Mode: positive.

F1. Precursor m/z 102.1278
mz=102.1268 int=100 (precursor); mz=74.0967 int=62 (C4H12N+ loss of C2H4); mz=73.9284 int=9; mz=72.0803 int=14 (C4H10N+ loss of C2H6); mz=71.9300 int=3; mz=67.9349 int=4; mz=62.0102 int=3; mz=58.0653 int=93 (C3H8N+ loss of C3H8); mz=57.0697 int=14 (C4H9+ loss of C2H7N); mz=56.9337 int=2; mz=46.0654 int=5 (C2H8N+ loss of C4H8); mz=46.0296 int=18; mz=44.0505 int=24; mz=41.0392 int=21 (C3H5+ loss of C3H11N)
Which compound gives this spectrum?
[M+H]+ of C6H15N, probably Triethylamine, CCN(CC)CC.
Candidates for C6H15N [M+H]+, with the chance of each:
- Triethylamine, CCN(CC)CC 78%
- something else 22%

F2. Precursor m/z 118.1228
mz=118.1228 int=29 (precursor); mz=100.1122 int=52 (C6H14N+ loss of H2O); mz=76.9328 int=9; mz=74.0964 int=22 (C4H12N+ loss of C2H4O); mz=73.0288 int=2; mz=72.0811 int=62 (C4H10N+ loss of C2H6O); mz=71.9279 int=3; mz=59.0732 int=100; mz=58.0652 int=65 (C3H8N+ loss of C3H8O); mz=46.0655 int=11 (C2H8N+ loss of C4H8O); mz=45.0341 int=31 (C2H5O+ loss of C4H11N); mz=44.0502 int=62 (C2H6N+ loss of C4H10O)
What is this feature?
[M+H]+ of C6H15NO, probably N,N-Diethylethanolamine, CCN(CC)CCO.
Candidates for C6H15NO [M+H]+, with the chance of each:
- N,N-Diethylethanolamine, CCN(CC)CCO 80%
- something else 20%

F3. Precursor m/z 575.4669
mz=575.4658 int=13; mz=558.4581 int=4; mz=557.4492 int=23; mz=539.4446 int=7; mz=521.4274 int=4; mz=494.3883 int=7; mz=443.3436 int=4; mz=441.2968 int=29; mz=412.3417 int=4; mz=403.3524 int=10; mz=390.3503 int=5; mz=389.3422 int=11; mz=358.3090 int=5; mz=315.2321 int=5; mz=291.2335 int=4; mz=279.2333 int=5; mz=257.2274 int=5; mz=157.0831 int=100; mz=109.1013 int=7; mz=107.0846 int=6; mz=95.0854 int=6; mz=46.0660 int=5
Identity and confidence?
By mass alone: 109.1013 C8H13+, 107.0846 C8H11+, 95.0854 C7H11+.

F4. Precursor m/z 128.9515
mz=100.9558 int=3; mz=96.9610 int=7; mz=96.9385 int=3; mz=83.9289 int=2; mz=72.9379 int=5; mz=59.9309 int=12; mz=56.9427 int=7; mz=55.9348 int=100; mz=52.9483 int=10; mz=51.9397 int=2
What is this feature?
Likely inorganic or metal-containing ion.

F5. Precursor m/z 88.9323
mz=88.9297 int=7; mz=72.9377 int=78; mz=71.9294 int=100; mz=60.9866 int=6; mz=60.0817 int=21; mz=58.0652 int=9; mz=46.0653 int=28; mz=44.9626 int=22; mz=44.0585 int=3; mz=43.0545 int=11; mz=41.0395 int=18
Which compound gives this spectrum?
Likely inorganic or metal-containing ion.

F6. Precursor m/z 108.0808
mz=108.0801 int=100 (precursor); mz=93.0576 int=7 (C6H7N+•); mz=92.0479 int=8; mz=81.0874 int=1; mz=81.0582 int=25; mz=80.0481 int=6; mz=79.0546 int=13 (C6H7+ loss of CH3N); mz=73.9365 int=12; mz=67.0553 int=39; mz=65.0759 int=1; mz=65.0390 int=47 (C5H5+ loss of C2H5N); mz=57.9324 int=8; mz=53.0388 int=12 (C4H5+ loss of C3H5N); mz=42.0330 int=3 (C2H4N+ loss of C5H6); mz=41.0388 int=30 (C3H5+ loss of C4H5N)
Identity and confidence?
Tentative composition C7H10N+. The call may need more than this one scan.

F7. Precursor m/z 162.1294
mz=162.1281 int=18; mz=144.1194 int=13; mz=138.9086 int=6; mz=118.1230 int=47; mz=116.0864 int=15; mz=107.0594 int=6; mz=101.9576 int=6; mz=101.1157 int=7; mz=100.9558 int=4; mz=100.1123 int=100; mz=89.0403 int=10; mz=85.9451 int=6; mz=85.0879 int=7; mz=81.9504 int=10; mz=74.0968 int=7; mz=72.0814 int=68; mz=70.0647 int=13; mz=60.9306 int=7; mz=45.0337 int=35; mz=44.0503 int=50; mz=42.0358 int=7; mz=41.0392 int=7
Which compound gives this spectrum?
Losses from the precursor: H2O to 144.1194, C2H6O to 116.0864. By mass alone: 100.1123 C6H14N+, 44.0503 C2H6N+, 41.0392 C3H5+.

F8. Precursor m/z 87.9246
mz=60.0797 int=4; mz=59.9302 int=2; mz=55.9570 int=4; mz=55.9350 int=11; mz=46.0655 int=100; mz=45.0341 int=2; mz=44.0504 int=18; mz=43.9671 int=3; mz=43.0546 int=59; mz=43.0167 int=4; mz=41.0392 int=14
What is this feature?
Unknown.

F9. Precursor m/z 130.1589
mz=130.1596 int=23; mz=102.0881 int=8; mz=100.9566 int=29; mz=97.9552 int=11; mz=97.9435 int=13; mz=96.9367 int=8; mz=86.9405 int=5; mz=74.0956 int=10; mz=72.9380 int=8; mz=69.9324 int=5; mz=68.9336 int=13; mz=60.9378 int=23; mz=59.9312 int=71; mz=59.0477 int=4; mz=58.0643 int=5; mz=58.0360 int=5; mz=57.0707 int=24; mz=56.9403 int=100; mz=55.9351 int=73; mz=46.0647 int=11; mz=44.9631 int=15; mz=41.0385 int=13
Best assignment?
Ion formula C8H20N+; adduct and structure open. Much of the strong signal is not assigned to this ion.

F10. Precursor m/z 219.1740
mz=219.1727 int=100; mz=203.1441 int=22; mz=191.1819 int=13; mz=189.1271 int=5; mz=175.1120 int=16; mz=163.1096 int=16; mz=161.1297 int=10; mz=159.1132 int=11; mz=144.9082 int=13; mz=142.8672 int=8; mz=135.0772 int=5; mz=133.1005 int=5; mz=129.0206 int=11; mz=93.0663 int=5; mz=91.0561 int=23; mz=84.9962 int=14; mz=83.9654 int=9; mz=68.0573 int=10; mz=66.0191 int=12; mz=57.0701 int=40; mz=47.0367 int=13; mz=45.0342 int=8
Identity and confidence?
Ion C15H23O+, likely [M+H]+ of C15H22O; structure open.

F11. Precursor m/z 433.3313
mz=149.0230 int=39 (C8H5O3+); mz=99.1168 int=3; mz=86.1047 int=3; mz=85.1014 int=64 (C6H13+); mz=71.0858 int=100 (C5H11+); mz=57.0704 int=66 (C4H9+); mz=43.0547 int=14 (C3H7+)
What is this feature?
Ion C27H45O4+, likely [M+H]+ of C27H44O4; structure open.
Candidates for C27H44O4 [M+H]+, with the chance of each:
- CC(C)CCCCCCCOC(=O)c1ccccc1C(=O)OCCCCCCC(C)C 14%
- 2-O-decyl 1-O-nonyl benzene-1,2-dicarboxylate, CCCCCCCCCCOC(=O)c1ccccc1C(=O)OCCCCCCCCC 9%
- something else 77%

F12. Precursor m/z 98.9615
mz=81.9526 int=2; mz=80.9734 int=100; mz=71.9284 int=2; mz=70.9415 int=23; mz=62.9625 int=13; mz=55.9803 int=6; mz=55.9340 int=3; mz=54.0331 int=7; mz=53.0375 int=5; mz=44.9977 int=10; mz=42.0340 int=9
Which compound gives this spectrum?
Likely inorganic or metal-containing ion.

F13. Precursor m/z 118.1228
mz=118.1223 int=26 (precursor); mz=100.1115 int=45 (C6H14N+ loss of H2O); mz=91.0547 int=4; mz=85.9389 int=3; mz=76.9316 int=2; mz=74.0966 int=35 (C4H12N+ loss of C2H4O); mz=72.0807 int=72 (C4H10N+ loss of C2H6O); mz=70.0636 int=2; mz=67.9353 int=3; mz=59.9308 int=3; mz=59.0733 int=100; mz=58.0657 int=78 (C3H8N+ loss of C3H8O); mz=55.9350 int=3; mz=46.0657 int=17 (C2H8N+ loss of C4H8O); mz=45.0341 int=51 (C2H5O+ loss of C4H11N); mz=44.0501 int=93 (C2H6N+ loss of C4H10O)
Which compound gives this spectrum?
[M+H]+ of C6H15NO, probably N,N-Diethylethanolamine, CCN(CC)CCO. Class: Organonitrogen compounds.
Candidates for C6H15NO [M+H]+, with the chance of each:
- N,N-Diethylethanolamine, CCN(CC)CCO 80%
- something else 20%

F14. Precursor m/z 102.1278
mz=102.1270 int=99 (precursor); mz=74.0965 int=44 (C4H12N+ loss of C2H4); mz=74.0599 int=4; mz=73.9376 int=4; mz=72.9350 int=6; mz=72.0810 int=28 (C4H10N+ loss of C2H6); mz=58.0658 int=100 (C3H8N+ loss of C3H8); mz=57.9346 int=12; mz=57.0704 int=14 (C4H9+ loss of C2H7N); mz=56.9410 int=4; mz=46.0657 int=38 (C2H8N+ loss of C4H8); mz=46.0292 int=14; mz=44.0500 int=17 (C2H6N+ loss of C4H10); mz=41.0382 int=4 (C3H5+ loss of C3H11N)
Identity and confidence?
[M+H]+ of C6H15N, probably Triethylamine, CCN(CC)CC. Class: Organonitrogen compounds.
Candidates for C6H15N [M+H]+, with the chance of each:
- Triethylamine, CCN(CC)CC 80%
- something else 20%

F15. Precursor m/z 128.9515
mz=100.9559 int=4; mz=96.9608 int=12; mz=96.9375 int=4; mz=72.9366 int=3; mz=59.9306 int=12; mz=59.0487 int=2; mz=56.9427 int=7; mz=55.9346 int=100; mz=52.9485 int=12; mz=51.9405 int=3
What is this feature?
Likely inorganic or metal-containing ion.

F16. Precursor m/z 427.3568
mz=427.3593 int=13 (precursor); mz=399.3622 int=6 (C28H47O+ loss of CO); mz=245.1542 int=4; mz=229.1219 int=4; mz=219.1324 int=5; mz=205.1582 int=4 (C14H21O+); mz=205.1232 int=9; mz=203.1396 int=5; mz=203.1048 int=4; mz=177.0894 int=8; mz=165.0900 int=100 (C10H13O2+); mz=163.1105 int=5 (C11H15O+); mz=149.1334 int=5; mz=149.0952 int=7 (C10H13O+); mz=139.1446 int=4; mz=123.1153 int=6; mz=95.0858 int=10 (C7H11+); mz=83.0856 int=11 (C6H11+); mz=81.0707 int=10 (C6H9+); mz=69.0698 int=38 (C5H9+); mz=57.0704 int=8 (C4H9+); mz=55.0535 int=4
What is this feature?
Ion C29H47O2+, likely [M+H]+ of C29H46O2; structure open.
Candidates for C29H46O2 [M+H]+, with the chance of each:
- CC(C)=CCCC(C)=CCCC(C)CCCC1(C)CCc2c(C)c(O)c(C)c(C)c2O1 49%
- something else 51%

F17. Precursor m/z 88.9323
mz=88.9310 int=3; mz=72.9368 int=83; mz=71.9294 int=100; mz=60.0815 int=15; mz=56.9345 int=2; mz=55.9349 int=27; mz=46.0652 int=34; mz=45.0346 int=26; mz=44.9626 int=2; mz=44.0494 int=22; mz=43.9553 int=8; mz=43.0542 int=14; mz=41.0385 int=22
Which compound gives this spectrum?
Probably not a sample metabolite as such: iron adduct ion, FeHO2+.

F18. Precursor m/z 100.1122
mz=100.1123 int=34 (precursor); mz=98.0596 int=6; mz=85.0153 int=5; mz=83.0843 int=4 (C6H11+ loss of NH3); mz=82.0649 int=6; mz=72.9373 int=17; mz=72.0818 int=27; mz=71.9294 int=29; mz=71.0480 int=8; mz=70.0652 int=8 (C4H8N+ loss of C2H6); mz=69.0326 int=10; mz=67.9344 int=4; mz=58.9607 int=4; mz=58.0662 int=5; mz=58.0293 int=34; mz=57.0328 int=7; mz=56.0499 int=6 (C3H6N+ loss of C3H8); mz=55.0547 int=29 (C4H7+ loss of C2H7N); mz=46.0614 int=6; mz=44.0503 int=100 (C2H6N+ loss of C4H8); mz=44.0163 int=4; mz=41.0391 int=7 (C3H5+ loss of C3H9N)
Identity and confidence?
Tentative composition C6H14N+. The call may need more than this one scan.
Candidates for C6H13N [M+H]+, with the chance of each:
- CC1CCCCN1 9%
- Cyclohexylamine, NC1CCCCC1 5%
- something else 86%

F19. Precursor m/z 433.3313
mz=150.0255 int=2; mz=149.0228 int=35 (C8H5O3+); mz=86.1056 int=2; mz=85.1014 int=76 (C6H13+); mz=72.0900 int=2; mz=71.0859 int=100 (C5H11+); mz=57.0702 int=66 (C4H9+); mz=43.0547 int=15 (C3H7+)
Which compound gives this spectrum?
Ion C27H45O4+, likely [M+H]+ of C27H44O4; structure open.
Candidates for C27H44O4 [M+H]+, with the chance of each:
- CC(C)CCCCCCCOC(=O)c1ccccc1C(=O)OCCCCCCC(C)C 14%
- 2-O-decyl 1-O-nonyl benzene-1,2-dicarboxylate, CCCCCCCCCCOC(=O)c1ccccc1C(=O)OCCCCCCCCC 9%
- something else 77%

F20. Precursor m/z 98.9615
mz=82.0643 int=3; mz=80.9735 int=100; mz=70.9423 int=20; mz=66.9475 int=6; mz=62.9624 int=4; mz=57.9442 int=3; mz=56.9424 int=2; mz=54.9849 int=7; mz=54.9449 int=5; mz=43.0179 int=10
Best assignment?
Likely inorganic or metal-containing ion.

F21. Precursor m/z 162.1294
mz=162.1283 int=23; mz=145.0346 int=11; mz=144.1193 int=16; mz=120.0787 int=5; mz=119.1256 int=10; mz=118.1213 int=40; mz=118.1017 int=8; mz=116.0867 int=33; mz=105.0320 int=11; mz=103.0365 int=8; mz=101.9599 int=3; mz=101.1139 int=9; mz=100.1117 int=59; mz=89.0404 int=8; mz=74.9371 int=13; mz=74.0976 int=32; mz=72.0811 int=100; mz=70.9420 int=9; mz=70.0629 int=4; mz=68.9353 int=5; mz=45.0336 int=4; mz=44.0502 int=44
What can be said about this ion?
Losses from the precursor: H2O to 144.1193, C2H6O to 116.0867. By mass alone: 100.1117 C6H14N+, 44.0502 C2H6N+.

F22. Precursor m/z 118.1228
mz=118.1224 int=30 (precursor); mz=100.1120 int=48 (C6H14N+ loss of H2O); mz=91.0527 int=2; mz=88.0751 int=3; mz=76.9323 int=5; mz=74.0967 int=30 (C4H12N+ loss of C2H4O); mz=72.9374 int=5; mz=72.0811 int=87 (C4H10N+ loss of C2H6O); mz=72.0550 int=3; mz=70.0658 int=3; mz=67.9341 int=3; mz=60.0445 int=3; mz=59.0733 int=100; mz=58.0652 int=70 (C3H8N+ loss of C3H8O); mz=53.9399 int=3; mz=46.0656 int=11 (C2H8N+ loss of C4H8O); mz=45.0343 int=52 (C2H5O+ loss of C4H11N); mz=44.0500 int=84 (C2H6N+ loss of C4H10O)
Which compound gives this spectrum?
[M+H]+ of C6H15NO, probably N,N-Diethylethanolamine, CCN(CC)CCO. Class: Organonitrogen compounds.
Candidates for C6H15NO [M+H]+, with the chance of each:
- N,N-Diethylethanolamine, CCN(CC)CCO 80%
- something else 20%

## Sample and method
Species: Homo sapiens
Mass spectrometer: 6545 Q-TOF LC/MS
Study: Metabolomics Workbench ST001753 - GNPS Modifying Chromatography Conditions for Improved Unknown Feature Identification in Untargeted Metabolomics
